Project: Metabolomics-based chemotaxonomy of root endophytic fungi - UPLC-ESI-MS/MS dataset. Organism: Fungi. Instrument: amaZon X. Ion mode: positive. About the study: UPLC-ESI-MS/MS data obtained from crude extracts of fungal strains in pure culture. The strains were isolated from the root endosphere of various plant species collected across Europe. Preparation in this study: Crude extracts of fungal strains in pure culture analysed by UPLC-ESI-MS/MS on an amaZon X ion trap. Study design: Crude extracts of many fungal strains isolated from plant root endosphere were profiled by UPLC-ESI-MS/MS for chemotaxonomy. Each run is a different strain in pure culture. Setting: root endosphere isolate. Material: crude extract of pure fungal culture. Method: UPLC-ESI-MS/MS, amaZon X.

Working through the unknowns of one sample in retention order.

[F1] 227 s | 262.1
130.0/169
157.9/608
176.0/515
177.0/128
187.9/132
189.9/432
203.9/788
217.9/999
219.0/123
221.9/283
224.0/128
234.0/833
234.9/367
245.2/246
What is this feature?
Reads as inorganic or metal-containing ion.

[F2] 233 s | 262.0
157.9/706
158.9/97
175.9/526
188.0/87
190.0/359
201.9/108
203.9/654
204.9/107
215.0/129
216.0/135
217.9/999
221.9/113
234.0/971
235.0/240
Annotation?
Reads as inorganic or metal-containing ion.

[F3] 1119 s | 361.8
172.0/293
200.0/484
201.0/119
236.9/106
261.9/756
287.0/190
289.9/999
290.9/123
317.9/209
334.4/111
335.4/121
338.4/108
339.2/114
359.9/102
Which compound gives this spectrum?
Reads as inorganic or metal-containing ion.

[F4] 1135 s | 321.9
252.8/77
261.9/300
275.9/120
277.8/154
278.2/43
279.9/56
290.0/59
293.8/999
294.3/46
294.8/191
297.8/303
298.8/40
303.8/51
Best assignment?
Reads as inorganic or metal-containing ion.

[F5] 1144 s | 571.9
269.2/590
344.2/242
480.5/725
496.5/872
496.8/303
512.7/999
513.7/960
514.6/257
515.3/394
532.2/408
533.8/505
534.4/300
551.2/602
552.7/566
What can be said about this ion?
Reads as inorganic or metal-containing ion.
